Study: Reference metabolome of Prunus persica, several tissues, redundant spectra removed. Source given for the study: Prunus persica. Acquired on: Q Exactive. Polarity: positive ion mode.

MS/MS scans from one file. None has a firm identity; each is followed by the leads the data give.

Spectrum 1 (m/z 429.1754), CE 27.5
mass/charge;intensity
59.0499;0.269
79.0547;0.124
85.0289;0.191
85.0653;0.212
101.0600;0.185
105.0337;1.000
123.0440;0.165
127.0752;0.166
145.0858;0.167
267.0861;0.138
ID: Tentative composition C20H29O10+. Confidence 0.79.
Peaks: 267.0861: C13H15O6+; 145.0858: C7H13O3+; 127.0752: C7H11O2+; 123.0440: C7H7O2+; 105.0337: C7H5O+; 101.0600: C5H9O2+; 85.0653: C5H9O+; 85.0289: C4H5O2+; 79.0547: C6H7+; 59.0499: C3H7O+

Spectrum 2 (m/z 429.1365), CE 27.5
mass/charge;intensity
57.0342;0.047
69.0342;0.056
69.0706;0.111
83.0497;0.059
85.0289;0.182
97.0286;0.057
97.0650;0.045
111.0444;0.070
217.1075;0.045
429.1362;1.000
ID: Ranked ion formulas (unconfirmed): C17H26NaO11+ (score 0.53, explains 95%); C23H25O6S+ (score 0.40, explains 95%). If right, neutral C17H26O11, [M+Na]+. If C17H26NaO11+: fragments: 217.1075 C10H17O5+, 111.0444 C6H7O2+, 97.0650 C6H9O+, 97.0286 C5H5O2+, 85.0289 C4H5O2+, 83.0497 C5H7O+, 69.0706 C5H9+, 69.0342 C4H5O+, 57.0342 C3H5O+.

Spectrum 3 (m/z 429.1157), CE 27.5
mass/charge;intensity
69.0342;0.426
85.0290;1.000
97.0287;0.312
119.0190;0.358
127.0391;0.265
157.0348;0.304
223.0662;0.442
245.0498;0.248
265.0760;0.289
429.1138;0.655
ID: By mass alone: 127.0391 C6H7O3+, 97.0287 C5H5O2+, 85.0290 C4H5O2+, 69.0342 C4H5O+.

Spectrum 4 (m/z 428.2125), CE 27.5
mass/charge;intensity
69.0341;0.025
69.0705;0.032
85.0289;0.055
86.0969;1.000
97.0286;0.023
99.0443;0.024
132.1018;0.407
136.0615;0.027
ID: Ranked ion formulas (unconfirmed): C17H34NO11+ (score 0.79, explains 87%). By mass alone: 132.1018 C6H14NO2+, 86.0969 C5H12N+, 85.0289 C4H5O2+.

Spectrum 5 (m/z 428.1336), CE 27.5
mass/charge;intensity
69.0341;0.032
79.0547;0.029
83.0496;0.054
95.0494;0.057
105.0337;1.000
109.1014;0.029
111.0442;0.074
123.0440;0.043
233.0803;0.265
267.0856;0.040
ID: Ranked ion formulas (unconfirmed): C22H22NO8+ (score 0.84, explains 86%). If C22H22NO8+: fragments: 233.0803 C13H13O4+, 123.0440 C7H7O2+, 111.0442 C6H7O2+, 105.0337 C7H5O+, 95.0494 C6H7O+, 83.0496 C5H7O+.

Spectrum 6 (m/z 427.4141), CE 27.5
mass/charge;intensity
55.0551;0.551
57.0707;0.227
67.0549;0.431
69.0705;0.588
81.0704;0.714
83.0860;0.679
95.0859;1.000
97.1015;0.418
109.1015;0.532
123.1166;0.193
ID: Ion C27H55O3+, likely [M+H]+ of C27H54O3; structure open. Confidence 0.85.
Peaks: 123.1166: C9H15+; 109.1015: C8H13+; 97.1015: C7H13+; 95.0859: C7H11+; 83.0860: C6H11+; 81.0704: C6H9+; 69.0705: C5H9+; 67.0549: C5H7+; 57.0707: C4H9+; 55.0551: C4H7+

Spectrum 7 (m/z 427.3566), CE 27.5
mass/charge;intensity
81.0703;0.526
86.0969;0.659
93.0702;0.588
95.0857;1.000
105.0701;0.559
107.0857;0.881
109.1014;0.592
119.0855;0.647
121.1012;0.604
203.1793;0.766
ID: By mass alone: 121.1012 C9H13+, 119.0855 C9H11+, 109.1014 C8H13+, 107.0857 C8H11+, 105.0701 C8H9+, 95.0857 C7H11+, 93.0702 C7H9+, 86.0969 C5H12N+, 81.0703 C6H9+.

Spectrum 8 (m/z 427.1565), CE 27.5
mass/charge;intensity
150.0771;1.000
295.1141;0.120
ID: Tentatively CC(O)C(NC(=O)N(C)c1ncnc2c1ncn2C1OC(CO)C(O)C1O)C(=O)O (C16H22N6O8, [M+H]+). Confidence 0.51.
Peaks: 295.1141: C10H19N2O8+
Ranked candidates for C16H22N6O8 [M+H]+: CC(O)C(NC(=O)N(C)c1ncnc2c1ncn2C1OC(CO)C(O)C1O)C(=O)O 0.51; none of these 0.49

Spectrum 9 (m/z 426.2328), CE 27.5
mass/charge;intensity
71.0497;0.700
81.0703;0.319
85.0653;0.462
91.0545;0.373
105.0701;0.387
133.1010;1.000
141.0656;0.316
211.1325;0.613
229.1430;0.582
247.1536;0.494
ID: Ranked ion formulas (unconfirmed): C18H36NO10+ (score 0.81, explains 91%). If right, neutral C18H32O10, [M+NH4]+. If C18H36NO10+: peaks explained: 247.1536 C12H23O5+, 229.1430 C12H21O4+, 211.1325 C12H19O3+, 133.1010 C10H13+, 105.0701 C8H9+, 91.0545 C7H7+, 85.0653 C5H9O+, 81.0703 C6H9+, 71.0497 C4H7O+.

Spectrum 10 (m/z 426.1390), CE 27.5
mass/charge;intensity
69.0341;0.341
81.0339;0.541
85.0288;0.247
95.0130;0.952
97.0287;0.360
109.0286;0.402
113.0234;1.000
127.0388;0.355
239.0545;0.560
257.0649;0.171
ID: Tentative composition C19H24NO10+. Confidence 0.60.
Peaks: 257.0649: C11H13O7+; 239.0545: C11H11O6+; 127.0388: C6H7O3+; 113.0234: C5H5O3+; 109.0286: C6H5O2+; 97.0287: C5H5O2+; 95.0130: C5H3O2+; 85.0288: C4H5O2+; 81.0339: C5H5O+; 69.0341: C4H5O+

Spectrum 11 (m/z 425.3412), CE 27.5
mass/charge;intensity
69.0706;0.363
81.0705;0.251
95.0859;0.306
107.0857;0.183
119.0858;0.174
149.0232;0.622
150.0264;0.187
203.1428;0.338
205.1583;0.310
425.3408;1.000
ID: Ion formula C29H45O2+; adduct and structure open. Confidence 1.00.
Peaks: 425.3408: C29H45O2+ (precursor); 205.1583: C14H21O+; 203.1428: C14H19O+; 119.0858: C9H11+; 107.0857: C8H11+; 95.0859: C7H11+; 81.0705: C6H9+; 69.0706: C5H9+

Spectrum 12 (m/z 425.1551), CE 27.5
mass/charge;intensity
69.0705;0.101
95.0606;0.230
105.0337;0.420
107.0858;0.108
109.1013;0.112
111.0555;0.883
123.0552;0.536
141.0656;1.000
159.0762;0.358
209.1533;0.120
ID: Ranked ion formulas (unconfirmed): C19H25N2O9+ (score 0.86, explains 97%). If right, neutral C19H24N2O9, [M+H]+. If C19H25N2O9+: fragments: 209.1533 C13H21O2+, 159.0762 C6H11N2O3+, 141.0656 C6H9N2O2+, 123.0552 C6H7N2O+, 111.0555 C5H7N2O+, 109.1013 C8H13+, 107.0858 C8H11+, 105.0337 C7H5O+, 95.0606 C5H7N2+, 69.0705 C5H9+.

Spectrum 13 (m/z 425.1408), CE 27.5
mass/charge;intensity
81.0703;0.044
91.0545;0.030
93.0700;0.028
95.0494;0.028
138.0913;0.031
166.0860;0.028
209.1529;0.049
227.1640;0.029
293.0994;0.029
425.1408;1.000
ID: Precursor loses C5H8O4 to 293.0994. By mass alone: 138.0913 C8H12NO+, 95.0494 C6H7O+, 93.0700 C7H9+, 91.0545 C7H7+, 81.0703 C6H9+.

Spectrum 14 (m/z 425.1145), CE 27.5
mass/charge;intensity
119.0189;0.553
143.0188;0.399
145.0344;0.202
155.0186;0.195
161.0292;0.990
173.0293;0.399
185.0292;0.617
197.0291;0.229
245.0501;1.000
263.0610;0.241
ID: No annotation.

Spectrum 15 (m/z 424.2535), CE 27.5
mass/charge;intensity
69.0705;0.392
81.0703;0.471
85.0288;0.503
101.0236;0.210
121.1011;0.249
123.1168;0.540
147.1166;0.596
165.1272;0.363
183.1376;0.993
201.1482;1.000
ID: Ion C19H38NO9+, likely [M+NH4]+ of C19H34O9; structure open. Confidence 0.80.
Peaks: 201.1482: C11H21O3+; 183.1376: C11H19O2+; 165.1272: C11H17O+; 147.1166: C11H15+; 123.1168: C9H15+; 121.1011: C9H13+; 101.0236: C4H5O3+; 85.0288: C4H5O2+; 81.0703: C6H9+; 69.0705: C5H9+

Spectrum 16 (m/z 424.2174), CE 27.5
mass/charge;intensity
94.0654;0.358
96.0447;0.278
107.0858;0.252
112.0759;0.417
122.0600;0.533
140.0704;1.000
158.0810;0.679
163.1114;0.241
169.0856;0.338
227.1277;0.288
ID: Ranked ion formulas (unconfirmed): C18H34NO10+ (score 0.87, explains 100%). If C18H34NO10+: main product ions: 227.1277 C12H19O4+, 169.0856 C9H13O3+, 163.1114 C11H15O+, 158.0810 C7H12NO3+, 107.0858 C8H11+.

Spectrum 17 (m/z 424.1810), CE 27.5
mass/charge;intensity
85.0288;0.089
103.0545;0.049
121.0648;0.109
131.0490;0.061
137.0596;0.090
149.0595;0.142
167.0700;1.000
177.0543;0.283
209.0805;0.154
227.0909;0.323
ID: [M+NH4]+ of C17H26O11; a weak lead is COc1cc(C(O)C(CO)OC2OC(CO)C(O)C(O)C2O)cc(OC)c1O or something close to it. Confidence 0.51.
Peaks: 227.0909: C11H15O5+; 209.0805: C11H13O4+; 177.0543: C10H9O3+; 167.0700: C9H11O3+; 149.0595: C9H9O2+; 137.0596: C8H9O2+; 131.0490: C9H7O+; 121.0648: C8H9O+; 103.0545: C8H7+; 85.0288: C4H5O2+
Ranked candidates for C17H26O11 [M+NH4]+: COc1cc(C(O)C(O)CO)cc(OC)c1OC1OC(CO)C(O)C(O)C1O 0.15; COc1cc(C(O)C(CO)OC2OC(CO)C(O)C(O)C2O)cc(OC)c1O 0.13; COc1cc(C(OC2OC(CO)C(O)C(O)C2O)C(O)CO)cc(OC)c1O 0.12; COc1cc(C(O)C(O)COC2OC(CO)C(O)C(O)C2O)cc(OC)c1O 0.03; none of these 0.57

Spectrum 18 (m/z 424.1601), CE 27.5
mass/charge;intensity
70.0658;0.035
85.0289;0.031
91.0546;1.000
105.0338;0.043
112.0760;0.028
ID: [M+NH4]+ of C20H22O9; probably trichocarpin, O=C(OCc1ccccc1)c1cc(O)ccc1OC1OC(CO)C(O)C(O)C1O or a near isomer. Confidence 0.83.
Peaks: 105.0338: C7H5O+; 91.0546: C7H7+
Ranked candidates for C20H22O9 [M+NH4]+: trichocarpin, O=C(OCc1ccccc1)c1cc(O)ccc1OC1OC(CO)C(O)C(O)C1O 0.19; O=C(OCc1ccccc1)c1c(O)cccc1OC1OC(CO)C(O)C(O)C1O 0.05; O=C(OCc1ccccc1)c1ccc(O)c(OC2OC(CO)C(O)C(O)C2O)c1 0.03; none of these 0.73

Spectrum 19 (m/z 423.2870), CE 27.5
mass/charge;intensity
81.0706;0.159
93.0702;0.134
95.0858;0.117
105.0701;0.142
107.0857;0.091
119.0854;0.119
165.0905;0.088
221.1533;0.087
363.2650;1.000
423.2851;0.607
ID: Tentative composition C26H40NaO3+. Confidence 0.86.
Peaks: 423.2851: C26H40NaO3+ (precursor); 363.2650: C24H36NaO+; 221.1533: C14H21O2+; 165.0905: C10H13O2+; 119.0854: C9H11+; 107.0857: C8H11+; 105.0701: C8H9+; 95.0858: C7H11+; 93.0702: C7H9+; 81.0706: C6H9+
Ranked candidates for C26H40O3 [M+Na]+: testosterone enanthate, CCCCCCC(=O)OC1CCC2C3CCC4=CC(=O)CCC4(C)C3CCC12C 0.19; none of these 0.81

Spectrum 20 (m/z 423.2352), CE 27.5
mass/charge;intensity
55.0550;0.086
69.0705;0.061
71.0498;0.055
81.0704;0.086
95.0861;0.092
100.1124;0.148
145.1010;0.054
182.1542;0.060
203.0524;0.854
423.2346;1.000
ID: Tentative composition C21H36NaO7+. This spectrum alone may not be enough to confirm it. Confidence 0.57.
Peaks: 423.2346: C21H36NaO7+ (precursor); 203.0524: C6H12NaO6+; 145.1010: C11H13+; 95.0861: C7H11+; 81.0704: C6H9+; 71.0498: C4H7O+; 69.0705: C5H9+; 55.0550: C4H7+

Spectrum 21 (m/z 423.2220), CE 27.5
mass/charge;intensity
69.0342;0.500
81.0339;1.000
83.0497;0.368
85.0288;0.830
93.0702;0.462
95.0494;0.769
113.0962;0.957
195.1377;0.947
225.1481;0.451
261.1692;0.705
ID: Tentative composition C19H35O10+. Confidence 0.81.
Peaks: 261.1692: C13H25O5+; 225.1481: C13H21O3+; 195.1377: C12H19O2+; 113.0962: C7H13O+; 95.0494: C6H7O+; 93.0702: C7H9+; 85.0288: C4H5O2+; 83.0497: C5H7O+; 81.0339: C5H5O+; 69.0342: C4H5O+

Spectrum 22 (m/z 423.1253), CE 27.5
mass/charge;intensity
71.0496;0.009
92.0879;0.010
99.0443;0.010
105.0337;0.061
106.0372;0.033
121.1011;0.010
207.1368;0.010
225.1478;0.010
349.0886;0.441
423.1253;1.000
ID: Ranked ion formulas (unconfirmed): C15H23N2O12+ (score 0.19, explains 85%).

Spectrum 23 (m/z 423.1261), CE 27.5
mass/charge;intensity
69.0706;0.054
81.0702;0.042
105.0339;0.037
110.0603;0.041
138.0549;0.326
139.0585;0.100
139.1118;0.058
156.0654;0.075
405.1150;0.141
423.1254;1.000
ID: By mass alone: 156.0654 C7H10NO3+, 139.1118 C9H15O+, 138.0549 C7H8NO2+, 110.0603 C6H8NO+, 81.0702 C6H9+.

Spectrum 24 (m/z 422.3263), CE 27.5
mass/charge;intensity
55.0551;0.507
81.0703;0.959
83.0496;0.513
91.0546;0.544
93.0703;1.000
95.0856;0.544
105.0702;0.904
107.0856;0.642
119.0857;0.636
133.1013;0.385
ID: Ion C25H44NO4+, likely [M+NH4]+ of C25H40O4; structure open. Likely class: Prenol lipids. Confidence 0.80.
Peaks: 133.1013: C10H13+; 119.0857: C9H11+; 107.0856: C8H11+; 105.0702: C8H9+; 95.0856: C7H11+; 93.0703: C7H9+; 91.0546: C7H7+; 83.0496: C5H7O+; 81.0703: C6H9+; 55.0551: C4H7+

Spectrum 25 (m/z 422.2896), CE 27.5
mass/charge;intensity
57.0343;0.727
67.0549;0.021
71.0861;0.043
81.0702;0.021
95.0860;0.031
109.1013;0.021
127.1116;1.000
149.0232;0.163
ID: Tentative composition C24H40NO5+. Confidence 0.66.
Peaks: 149.0232: C8H5O3+; 127.1116: C8H15O+; 71.0861: C5H11+; 57.0343: C3H5O+

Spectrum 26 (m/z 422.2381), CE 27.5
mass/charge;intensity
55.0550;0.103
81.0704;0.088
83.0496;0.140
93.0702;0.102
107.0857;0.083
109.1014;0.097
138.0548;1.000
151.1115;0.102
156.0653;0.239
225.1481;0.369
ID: By mass alone: 138.0548 C7H8NO2+, 109.1014 C8H13+, 107.0857 C8H11+, 93.0702 C7H9+, 83.0496 C5H7O+, 81.0704 C6H9+.

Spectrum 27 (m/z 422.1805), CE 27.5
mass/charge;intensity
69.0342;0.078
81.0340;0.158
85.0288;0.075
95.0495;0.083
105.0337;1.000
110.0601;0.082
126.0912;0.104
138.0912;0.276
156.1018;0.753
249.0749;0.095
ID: Tentative composition C21H28NO8+. Confidence 0.83.
Peaks: 156.1018: C8H14NO2+; 105.0337: C7H5O+; 95.0495: C6H7O+; 85.0288: C4H5O2+; 81.0340: C5H5O+; 69.0342: C4H5O+

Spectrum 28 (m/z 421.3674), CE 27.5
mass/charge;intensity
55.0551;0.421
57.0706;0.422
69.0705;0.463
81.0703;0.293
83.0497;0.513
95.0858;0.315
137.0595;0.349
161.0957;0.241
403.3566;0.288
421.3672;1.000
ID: Ion C27H49O3+, likely [M+H]+ of C27H48O3; structure open. Confidence 0.70.
Peaks: 421.3672: C27H49O3+ (precursor); 403.3566: C27H47O2+; 161.0957: C11H13O+; 137.0595: C8H9O2+; 95.0858: C7H11+; 83.0497: C5H7O+; 81.0703: C6H9+; 69.0705: C5H9+; 57.0706: C4H9+; 55.0551: C4H7+

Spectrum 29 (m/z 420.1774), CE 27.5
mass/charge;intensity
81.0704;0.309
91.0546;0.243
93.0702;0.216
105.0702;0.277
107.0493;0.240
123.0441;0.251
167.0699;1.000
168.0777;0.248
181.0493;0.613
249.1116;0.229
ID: Ranked ion formulas (unconfirmed): C18H31NO8P+ (score 0.14, explains 100%); C23H27NNaO5+ (score 0.11, explains 100%). By mass alone: 123.0441 C7H7O2+, 107.0493 C7H7O+, 105.0702 C8H9+, 93.0702 C7H9+, 91.0546 C7H7+, 81.0704 C6H9+.

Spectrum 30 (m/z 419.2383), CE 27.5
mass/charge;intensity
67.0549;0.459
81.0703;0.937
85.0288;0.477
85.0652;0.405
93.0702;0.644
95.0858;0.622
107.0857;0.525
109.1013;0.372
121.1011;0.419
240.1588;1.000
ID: By mass alone: 121.1011 C9H13+, 109.1013 C8H13+, 107.0857 C8H11+, 95.0858 C7H11+, 93.0702 C7H9+, 85.0652 C5H9O+, 85.0288 C4H5O2+, 81.0703 C6H9+, 67.0549 C5H7+.
